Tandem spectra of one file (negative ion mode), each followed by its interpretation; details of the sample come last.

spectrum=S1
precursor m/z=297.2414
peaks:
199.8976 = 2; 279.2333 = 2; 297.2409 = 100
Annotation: Ion formula C18H33O3-; adduct and structure open. A better scan would help confirm this. Elutes at 613 s. Energy setting: 25.

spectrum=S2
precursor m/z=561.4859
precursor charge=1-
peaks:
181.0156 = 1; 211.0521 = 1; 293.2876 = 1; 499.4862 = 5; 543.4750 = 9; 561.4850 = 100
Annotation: Losses from the precursor: H2O to 543.4750. Tentative composition C36H65O4-. (p = 0.90). Elutes at 597 s. Energy setting: 25.
Ranked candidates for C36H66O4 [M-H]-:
- 13% CCCCCCCCC1C(CCCCCC)C=CC(CCCCCCCC(=O)O)C1CCCCCCCC(=O)O
- 3% CCCCCCCCC1C(CCCCCCCC(=O)O)C=CC(CCCCCC)C1CCCCCCCC(=O)O
- 3% CCCCCCCC1C(CCCCC)C=CC(CCCCCCCCC(=O)O)C1CCCCCCCCC(=O)O
- 81% not listed

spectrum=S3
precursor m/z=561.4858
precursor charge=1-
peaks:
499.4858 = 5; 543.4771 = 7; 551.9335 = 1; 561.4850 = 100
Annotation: Tentative composition C36H65O4-. A better scan would help confirm this. Elutes at 605 s. Energy setting: 25.

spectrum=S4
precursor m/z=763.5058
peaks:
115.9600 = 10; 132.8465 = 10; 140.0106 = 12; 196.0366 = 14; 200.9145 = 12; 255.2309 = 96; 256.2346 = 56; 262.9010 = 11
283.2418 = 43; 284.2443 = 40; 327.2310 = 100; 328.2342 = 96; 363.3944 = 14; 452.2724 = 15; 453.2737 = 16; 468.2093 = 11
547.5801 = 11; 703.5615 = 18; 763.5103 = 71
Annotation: Ion formula C43H73NO8P-; adduct and structure open. What was isolated is the M+1 isotope of that ion. Elutes at 593 s. Energy setting: 25.

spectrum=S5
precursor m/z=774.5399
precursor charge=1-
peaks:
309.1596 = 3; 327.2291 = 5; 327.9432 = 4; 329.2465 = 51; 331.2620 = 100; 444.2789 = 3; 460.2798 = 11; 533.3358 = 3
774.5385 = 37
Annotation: A weak lead: PE O-40:7, C45H78NO7P, [M-H]-. (p = 0.51). Elutes at 599 s. Energy setting: 25.

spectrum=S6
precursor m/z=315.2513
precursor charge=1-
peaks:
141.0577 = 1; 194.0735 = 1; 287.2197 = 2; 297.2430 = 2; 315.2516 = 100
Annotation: Losses from the precursor: C2H4 to 287.2197. Ion formula C18H35O4-; adduct and structure open. A better scan would help confirm this. Elutes at 624 s. Energy setting: 25.

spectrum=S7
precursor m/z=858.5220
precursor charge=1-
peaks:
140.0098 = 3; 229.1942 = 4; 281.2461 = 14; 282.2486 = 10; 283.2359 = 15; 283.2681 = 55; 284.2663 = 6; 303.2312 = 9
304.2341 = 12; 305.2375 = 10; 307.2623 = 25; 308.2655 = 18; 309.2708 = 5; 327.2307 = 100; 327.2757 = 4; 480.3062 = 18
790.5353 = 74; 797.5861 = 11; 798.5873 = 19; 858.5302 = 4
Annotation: Likely the lipid PE 40:6 (C45H78NO8P, [M-H+HCOONa]-). Another ion of the same compound would help confirm this. (p = 0.87). Elutes at 621 s. Energy setting: 25.

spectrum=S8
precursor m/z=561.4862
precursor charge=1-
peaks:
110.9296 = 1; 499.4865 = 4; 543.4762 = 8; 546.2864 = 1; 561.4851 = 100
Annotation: Ion formula C36H65O4-; adduct and structure open. A better scan would help confirm this. Elutes at 619 s. Energy setting: 25.

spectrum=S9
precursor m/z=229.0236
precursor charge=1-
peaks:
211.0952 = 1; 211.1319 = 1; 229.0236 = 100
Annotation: Likely inorganic or metal-containing ion. A better scan would help confirm this. (p = 0.78). Elutes at 625 s. Energy setting: 25.

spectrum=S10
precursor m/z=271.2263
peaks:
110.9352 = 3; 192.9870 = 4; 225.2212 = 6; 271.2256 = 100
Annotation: Losses from the precursor: CH2O2 to 225.2212. Ion formula C16H31O3-; adduct and structure open. Elutes at 615 s. Energy setting: 25.

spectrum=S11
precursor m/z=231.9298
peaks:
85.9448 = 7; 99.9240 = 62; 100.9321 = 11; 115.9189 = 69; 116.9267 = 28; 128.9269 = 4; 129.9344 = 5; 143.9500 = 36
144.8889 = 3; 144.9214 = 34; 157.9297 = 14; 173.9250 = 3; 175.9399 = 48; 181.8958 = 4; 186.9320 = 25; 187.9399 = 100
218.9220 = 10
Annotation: Likely inorganic or metal-containing ion. (p = 0.80). Elutes at 601 s. Energy setting: 25.

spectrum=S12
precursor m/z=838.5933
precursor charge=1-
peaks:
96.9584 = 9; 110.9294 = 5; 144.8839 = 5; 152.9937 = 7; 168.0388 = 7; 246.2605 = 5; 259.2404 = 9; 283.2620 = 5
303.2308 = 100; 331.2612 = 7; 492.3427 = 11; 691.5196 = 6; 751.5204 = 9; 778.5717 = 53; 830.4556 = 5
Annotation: Losses from the precursor: C2H4O2 to 778.5717. Likely formula C46H84NO7P ([M+HCOO]-, ion C47H85NO9P-). (p = 0.89). Elutes at 594 s. Energy setting: 25.

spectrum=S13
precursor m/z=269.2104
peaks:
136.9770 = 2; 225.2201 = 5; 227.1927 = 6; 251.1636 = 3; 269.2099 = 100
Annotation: Losses from the precursor: CO2 to 225.2201. Tentative composition C16H29O3-. Elutes at 614 s. Energy setting: 25.

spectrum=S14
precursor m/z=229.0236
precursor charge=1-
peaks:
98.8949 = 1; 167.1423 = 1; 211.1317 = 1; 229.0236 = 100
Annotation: Likely inorganic or metal-containing ion. A better scan would help confirm this. (p = 0.78). Elutes at 596 s. Energy setting: 25.

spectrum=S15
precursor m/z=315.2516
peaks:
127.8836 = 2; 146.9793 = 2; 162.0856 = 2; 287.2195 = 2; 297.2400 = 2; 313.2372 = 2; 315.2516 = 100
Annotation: Losses from the precursor: H2O to 297.2400, C2H4 to 287.2195. Ion formula C18H35O4-; adduct and structure open. A better scan would help confirm this. Elutes at 615 s. Energy setting: 25.

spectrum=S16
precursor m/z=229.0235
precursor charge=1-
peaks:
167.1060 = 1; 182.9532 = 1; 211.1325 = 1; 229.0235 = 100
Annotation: Likely inorganic or metal-containing ion. A better scan would help confirm this. (p = 0.78). Elutes at 604 s. Energy setting: 25.

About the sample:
MS platform: Thermo Q Exactive Plus Orbitrap
Run type: pooled QC
Method: negative mode, reversed phase C18
Run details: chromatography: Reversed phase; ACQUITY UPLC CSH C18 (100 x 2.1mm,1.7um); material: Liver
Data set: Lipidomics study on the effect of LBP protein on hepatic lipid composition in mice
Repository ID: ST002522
